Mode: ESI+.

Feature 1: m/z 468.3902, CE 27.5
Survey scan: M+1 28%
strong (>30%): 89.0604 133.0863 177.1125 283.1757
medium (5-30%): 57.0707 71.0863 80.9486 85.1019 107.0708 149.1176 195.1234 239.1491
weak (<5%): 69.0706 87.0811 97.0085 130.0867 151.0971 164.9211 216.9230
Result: Ion C24H54NO7+, likely [M+NH4]+ of C24H50O7; structure open. Confidence 0.82. It comes off at 149 s.
Chance of each structure for C24H50O7 [M+NH4]+: 0.38 Hexaethylene glycol monododecyl ether, CCCCCCCCCCCCOCCOCCOCCOCCOCCOCCO | 0.05 CCCCCCCCCCC(C)OCCOCCOCCOCCOCCOCCO (in silico) | 0.57 not listed
Peak formulas, by exact mass: m/z 283.1757 C12H27O7+ | m/z 239.1491 C10H23O6+ | m/z 195.1234 C8H19O5+ | m/z 149.1176 C7H17O3+ | m/z 107.0708 C4H11O3+ | m/z 85.1019 C6H13+ | m/z 71.0863 C5H11+ | m/z 57.0707 C4H9+

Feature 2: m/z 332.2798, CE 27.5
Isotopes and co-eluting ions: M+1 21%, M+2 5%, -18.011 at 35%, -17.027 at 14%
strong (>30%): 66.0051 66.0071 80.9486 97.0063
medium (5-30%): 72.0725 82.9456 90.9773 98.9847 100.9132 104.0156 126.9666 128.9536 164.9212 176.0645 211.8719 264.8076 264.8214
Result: Tentative composition C18H38NO4+. Another ion of the same compound would help confirm this. Some main peaks are unassigned, so the spectrum may be mixed. It comes off at 147 s.

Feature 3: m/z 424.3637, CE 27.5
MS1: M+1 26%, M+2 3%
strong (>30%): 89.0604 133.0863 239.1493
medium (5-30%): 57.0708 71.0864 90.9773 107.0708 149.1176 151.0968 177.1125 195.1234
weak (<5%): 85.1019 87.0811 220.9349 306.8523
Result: Likely Laureth-5, CCCCCCCCCCCCOCCOCCOCCOCCOCCO or a close isomer (C22H46O6, [M+NH4]+). Confidence 0.77. It comes off at 151 s.
Chance of each structure for C22H46O6 [M+NH4]+: 0.48 Laureth-5, CCCCCCCCCCCCOCCOCCOCCOCCOCCO | 0.17 CCCCCCCCCCC(C)OCCOCCOCCOCCOCCO | 0.09 CCCCCCCCCC(CC)OCCOCCOCCOCCOCCO | 0.04 CCCCCCCC(CCCC)OCCOCCOCCOCCOCCO | 0.22 not listed
Peak formulas, by exact mass: m/z 239.1493 C10H23O6+ | m/z 195.1234 C8H19O5+ | m/z 151.0968 C6H15O4+ | m/z 149.1176 C7H17O3+ | m/z 107.0708 C4H11O3+ | m/z 85.1019 C6H13+ | m/z 71.0864 C5H11+ | m/z 57.0708 C4H9+

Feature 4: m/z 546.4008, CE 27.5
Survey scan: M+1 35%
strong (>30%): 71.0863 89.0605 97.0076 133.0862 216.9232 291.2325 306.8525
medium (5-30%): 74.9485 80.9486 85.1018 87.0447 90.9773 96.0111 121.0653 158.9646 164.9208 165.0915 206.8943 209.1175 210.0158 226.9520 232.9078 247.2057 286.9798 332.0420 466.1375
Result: Ion C29H56NO8+, likely [M+NH4]+ of C29H52O8; structure open. Confidence 0.82. It comes off at 152 s.
Chance of each structure for C29H52O8 [M+NH4]+: 0.39 CCCCCCCCCc1ccc(OCCOCCOCCOCCOCCOCCOCCO)cc1 | 0.06 CC(C)CCCCCCc1ccc(OCCOCCOCCOCCOCCOCCOCCO)cc1 | 0.03 CCCCCCCCCc1ccccc1OCCOCCOCCOCCOCCOCCOCCO | 0.52 not listed
Peak formulas, by exact mass: m/z 291.2325 C19H31O2+ | m/z 247.2057 C17H27O+ | m/z 209.1175 C12H17O3+ | m/z 165.0915 C10H13O2+ | m/z 121.0653 C8H9O+ | m/z 87.0447 C4H7O2+ | m/z 85.1018 C6H13+ | m/z 71.0863 C5H11+

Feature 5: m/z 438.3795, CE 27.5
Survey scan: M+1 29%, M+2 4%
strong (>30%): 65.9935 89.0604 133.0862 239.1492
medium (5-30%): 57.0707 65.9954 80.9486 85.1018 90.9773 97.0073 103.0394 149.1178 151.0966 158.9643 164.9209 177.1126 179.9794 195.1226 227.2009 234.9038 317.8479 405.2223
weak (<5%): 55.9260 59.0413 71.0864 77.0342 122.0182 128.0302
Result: Ion C23H52NO6+, likely [M+NH4]+ of C23H48O6; structure open. Likely class: Organooxygen compounds. Confidence 0.82. It comes off at 150 s.
Chance of each structure for C23H48O6 [M+NH4]+: 0.15 2-[2-[2-[2-(2-tridecoxyethoxy)ethoxy]ethoxy]ethoxy]ethanol, CCCCCCCCCCCCCOCCOCCOCCOCCOCCO | 0.08 CCCCCCCCCCCC(C)OCCOCCOCCOCCOCCO (in silico) | 0.77 not listed
Peak formulas, by exact mass: m/z 239.1492 C10H23O6+ | m/z 227.2009 C14H27O2+ | m/z 195.1226 C8H19O5+ | m/z 151.0966 C6H15O4+ | m/z 149.1178 C7H17O3+ | m/z 103.0394 C4H7O3+ | m/z 85.1018 C6H13+ | m/z 71.0864 C5H11+ | m/z 57.0707 C4H9+

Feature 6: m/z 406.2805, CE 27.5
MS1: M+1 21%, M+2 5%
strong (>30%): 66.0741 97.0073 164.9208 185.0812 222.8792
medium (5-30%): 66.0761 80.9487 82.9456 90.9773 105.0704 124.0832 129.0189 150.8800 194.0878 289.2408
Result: Tentative composition C20H40NO7+. Some main peaks are unassigned, so the spectrum may be mixed. It comes off at 149 s.

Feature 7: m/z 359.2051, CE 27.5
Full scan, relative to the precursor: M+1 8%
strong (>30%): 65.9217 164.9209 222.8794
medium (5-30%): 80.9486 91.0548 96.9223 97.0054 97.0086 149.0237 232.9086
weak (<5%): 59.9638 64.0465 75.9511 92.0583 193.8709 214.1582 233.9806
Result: Tentative composition C21H28NO4+. What was isolated is the M+1 isotope of that ion. It comes off at 153 s.

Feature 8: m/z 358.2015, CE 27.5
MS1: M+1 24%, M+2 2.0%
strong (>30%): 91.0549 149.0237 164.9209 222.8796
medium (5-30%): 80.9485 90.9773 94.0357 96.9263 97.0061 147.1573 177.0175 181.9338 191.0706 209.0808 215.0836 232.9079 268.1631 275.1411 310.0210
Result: Tentative composition C21H28NO4+. A better scan would help confirm this. Some main peaks are unassigned, so the spectrum may be mixed. It comes off at 152 s.

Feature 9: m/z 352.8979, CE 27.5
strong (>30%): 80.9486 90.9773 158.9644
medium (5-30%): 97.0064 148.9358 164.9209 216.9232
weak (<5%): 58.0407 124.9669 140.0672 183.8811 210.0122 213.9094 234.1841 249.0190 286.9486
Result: Likely inorganic or metal-containing ion. Confidence 0.80. It comes off at 147 s.

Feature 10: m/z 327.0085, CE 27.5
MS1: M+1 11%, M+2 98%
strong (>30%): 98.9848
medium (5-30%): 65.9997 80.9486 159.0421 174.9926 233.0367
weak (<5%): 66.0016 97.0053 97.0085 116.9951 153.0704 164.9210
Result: Tentative composition C9H19Cl3O4P+. It comes off at 147 s.

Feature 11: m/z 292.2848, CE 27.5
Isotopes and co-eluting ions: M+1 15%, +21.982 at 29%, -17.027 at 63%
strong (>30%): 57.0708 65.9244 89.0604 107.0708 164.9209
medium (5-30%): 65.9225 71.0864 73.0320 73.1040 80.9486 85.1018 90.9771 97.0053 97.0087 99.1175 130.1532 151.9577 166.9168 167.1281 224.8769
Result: Composition C16H38NO3+; not identified further. A better scan would help confirm this. Some main peaks are unassigned, so the spectrum may be mixed. It comes off at 153 s.

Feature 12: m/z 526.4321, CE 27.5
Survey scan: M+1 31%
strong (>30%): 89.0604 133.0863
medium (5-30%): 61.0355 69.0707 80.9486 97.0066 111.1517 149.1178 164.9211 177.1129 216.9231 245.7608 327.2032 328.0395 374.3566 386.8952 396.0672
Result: Ion C27H60NO8+, likely [M+NH4]+ of C27H56O8; structure open. Confidence 0.89. It comes off at 148 s.
Chance of each structure for C27H56O8 [M+NH4]+: 0.27 CCCCCCCCCCCCCOCCOCCOCCOCCOCCOCCOCCO | 0.07 CC(C)CCCCCCCCCCOCCOCCOCCOCCOCCOCCOCCO | 0.04 CCCCCCCCCCCC(C)OCCOCCOCCOCCOCCOCCOCCO (in silico) | 0.62 not listed
Peak formulas, by exact mass: m/z 327.2032 C14H31O8+ | m/z 149.1178 C7H17O3+ | m/z 69.0707 C5H9+

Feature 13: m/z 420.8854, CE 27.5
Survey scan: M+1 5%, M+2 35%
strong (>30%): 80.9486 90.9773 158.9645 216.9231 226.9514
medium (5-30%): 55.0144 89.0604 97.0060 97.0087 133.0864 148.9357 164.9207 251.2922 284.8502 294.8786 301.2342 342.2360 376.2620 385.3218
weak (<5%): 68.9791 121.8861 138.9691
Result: Likely inorganic or metal-containing ion. Confidence 0.80. It comes off at 148 s.

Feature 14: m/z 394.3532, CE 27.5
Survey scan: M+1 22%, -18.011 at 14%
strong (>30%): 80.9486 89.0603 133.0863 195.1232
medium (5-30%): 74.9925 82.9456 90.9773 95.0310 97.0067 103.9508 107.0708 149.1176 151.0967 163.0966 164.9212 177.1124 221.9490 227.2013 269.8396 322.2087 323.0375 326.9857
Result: Ion C21H48NO5+, likely [M+NH4]+ of C21H44O5; structure open. Confidence 0.90. It comes off at 150 s.
Chance of each structure for C21H44O5 [M+NH4]+: 0.23 2-[2-[2-(2-tridecoxyethoxy)ethoxy]ethoxy]ethanol, CCCCCCCCCCCCCOCCOCCOCCOCCO | 0.04 CCCCCCCCCCCC(C)OCCOCCOCCOCCO (in silico) | 0.73 not listed
Peak formulas, by exact mass: m/z 195.1232 C8H19O5+ | m/z 163.0966 C7H15O4+ | m/z 151.0967 C6H15O4+ | m/z 149.1176 C7H17O3+ | m/z 107.0708 C4H11O3+

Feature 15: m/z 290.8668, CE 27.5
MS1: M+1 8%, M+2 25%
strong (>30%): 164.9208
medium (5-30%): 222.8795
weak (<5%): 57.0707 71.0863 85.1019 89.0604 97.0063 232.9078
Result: Likely inorganic or metal-containing ion. Confidence 0.80. It comes off at 151 s.

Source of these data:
Species: Homo sapiens
Acquired on: Thermo Q Exactive Orbitrap
Study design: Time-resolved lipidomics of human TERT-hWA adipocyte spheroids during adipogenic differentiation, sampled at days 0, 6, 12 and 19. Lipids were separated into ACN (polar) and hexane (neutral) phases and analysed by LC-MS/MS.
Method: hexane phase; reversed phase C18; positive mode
Material: Adipocyte spheroids
Treatment: adipogenic differentiation cocktail
Extract: hexane phase
Strain: TERT-hWA
Time: day 6
Project: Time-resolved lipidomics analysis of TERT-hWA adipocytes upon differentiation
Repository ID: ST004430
